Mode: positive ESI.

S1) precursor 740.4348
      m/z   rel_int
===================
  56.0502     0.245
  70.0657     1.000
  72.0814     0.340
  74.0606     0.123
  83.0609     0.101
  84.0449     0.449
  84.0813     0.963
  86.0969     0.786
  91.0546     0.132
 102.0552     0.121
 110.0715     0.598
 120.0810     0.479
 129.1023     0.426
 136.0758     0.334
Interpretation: By mass alone: 120.0810 C8H10N+, 110.0715 C5H8N3+, 102.0552 C4H8NO2+, 91.0546 C7H7+, 86.0969 C5H12N+, 84.0813 C5H10N+, 84.0449 C4H6NO+, 83.0609 C4H7N2+, 74.0606 C3H8NO+, 72.0814 C4H10N+, 70.0657 C4H8N+, 56.0502 C3H6N+. Possible markers: 120.0810 (phenylalanine immonium), 110.0715 (histidine immonium), 86.0969 (leucine or isoleucine immonium). Eluted at 367 s.

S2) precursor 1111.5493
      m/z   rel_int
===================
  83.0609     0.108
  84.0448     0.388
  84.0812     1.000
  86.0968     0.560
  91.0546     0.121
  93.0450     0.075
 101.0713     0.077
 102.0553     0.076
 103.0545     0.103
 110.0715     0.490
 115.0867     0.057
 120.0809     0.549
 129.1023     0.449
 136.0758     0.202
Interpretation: By mass alone: 120.0809 C8H10N+, 115.0867 C5H11N2O+, 110.0715 C5H8N3+, 103.0545 C8H7+, 102.0553 C4H8NO2+, 101.0713 C4H9N2O+, 93.0450 C5H5N2+, 91.0546 C7H7+, 86.0968 C5H12N+, 84.0812 C5H10N+, 84.0448 C4H6NO+, 83.0609 C4H7N2+. Possible markers: 120.0809 (phenylalanine immonium), 110.0715 (histidine immonium), 86.0968 (leucine or isoleucine immonium). Eluted at 365 s.

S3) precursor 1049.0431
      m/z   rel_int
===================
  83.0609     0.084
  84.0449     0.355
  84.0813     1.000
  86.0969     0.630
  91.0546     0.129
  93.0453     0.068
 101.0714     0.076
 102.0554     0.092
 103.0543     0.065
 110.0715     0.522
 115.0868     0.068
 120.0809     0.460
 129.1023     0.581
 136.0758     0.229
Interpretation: By mass alone: 120.0809 C8H10N+, 115.0868 C5H11N2O+, 110.0715 C5H8N3+, 103.0543 C8H7+, 102.0554 C4H8NO2+, 101.0714 C4H9N2O+, 93.0453 C5H5N2+, 91.0546 C7H7+, 86.0969 C5H12N+, 84.0813 C5H10N+, 84.0449 C4H6NO+, 83.0609 C4H7N2+. Possible markers: 120.0809 (phenylalanine immonium), 110.0715 (histidine immonium), 86.0969 (leucine or isoleucine immonium). Eluted at 365 s.

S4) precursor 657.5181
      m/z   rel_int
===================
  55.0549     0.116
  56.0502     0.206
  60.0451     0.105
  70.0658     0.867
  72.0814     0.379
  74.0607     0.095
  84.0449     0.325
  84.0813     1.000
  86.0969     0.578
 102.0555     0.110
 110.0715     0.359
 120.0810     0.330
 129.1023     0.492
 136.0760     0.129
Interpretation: By mass alone: 136.0760 C8H10NO+, 120.0810 C8H10N+, 110.0715 C5H8N3+, 102.0555 C4H8NO2+, 86.0969 C5H12N+, 84.0813 C5H10N+, 84.0449 C4H6NO+, 74.0607 C3H8NO+, 72.0814 C4H10N+, 70.0658 C4H8N+, 60.0451 C2H6NO+, 56.0502 C3H6N+, 55.0549 C4H7+. Possible markers: 120.0810 (phenylalanine immonium), 110.0715 (histidine immonium), 86.0969 (leucine or isoleucine immonium). Tentative formulas, best first: C40H69N2O5+ (89% of fragment height). Eluted at 369 s.

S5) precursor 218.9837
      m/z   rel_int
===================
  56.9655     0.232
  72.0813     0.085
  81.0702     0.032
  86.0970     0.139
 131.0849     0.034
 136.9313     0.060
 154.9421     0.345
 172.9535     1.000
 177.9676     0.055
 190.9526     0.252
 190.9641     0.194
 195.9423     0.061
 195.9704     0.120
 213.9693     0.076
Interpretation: Likely inorganic or metal-containing ion. (p = 0.80). Eluted at 450 s.

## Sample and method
Organism: Golden Syrian hamster
MS platform: Q Exactive Plus
Study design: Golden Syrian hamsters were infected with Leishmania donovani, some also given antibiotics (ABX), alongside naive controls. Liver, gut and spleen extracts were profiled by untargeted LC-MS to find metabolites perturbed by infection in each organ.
Sample metadata: method: C8 column, positive mode, Q Exactive Plus; treatment: no antibiotics; health: infected with Leishmania donovani; material: liver
Project: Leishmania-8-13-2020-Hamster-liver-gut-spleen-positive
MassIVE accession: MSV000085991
